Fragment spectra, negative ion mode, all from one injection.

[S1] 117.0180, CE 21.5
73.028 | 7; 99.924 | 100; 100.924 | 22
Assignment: Reads as inorganic or metal-containing ion. The spectrum may be mixed. RT 0.3 min.

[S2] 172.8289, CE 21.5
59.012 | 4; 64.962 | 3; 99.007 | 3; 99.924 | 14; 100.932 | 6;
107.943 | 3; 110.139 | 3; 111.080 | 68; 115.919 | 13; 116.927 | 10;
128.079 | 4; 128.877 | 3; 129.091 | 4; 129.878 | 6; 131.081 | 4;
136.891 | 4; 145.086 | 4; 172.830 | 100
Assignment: Reads as inorganic or metal-containing ion. A better scan would help confirm this. The spectrum may be mixed. RT 0.3 min.

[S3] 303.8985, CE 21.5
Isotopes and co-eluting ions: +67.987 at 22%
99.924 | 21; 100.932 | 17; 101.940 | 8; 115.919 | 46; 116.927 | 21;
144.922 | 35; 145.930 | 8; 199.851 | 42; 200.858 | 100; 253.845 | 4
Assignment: Reads as inorganic or metal-containing ion. RT 0.3 min.

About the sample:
Sample origin: Solanum lycopersicum
MS platform: Thermo Q Exactive Plus Orbitrap
Strain: Moneymaker
Method: C30 reversed phase, negative mode
Material: roots
Extract: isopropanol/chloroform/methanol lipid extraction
Treatment: hypoxia (48 h waterlogging)
This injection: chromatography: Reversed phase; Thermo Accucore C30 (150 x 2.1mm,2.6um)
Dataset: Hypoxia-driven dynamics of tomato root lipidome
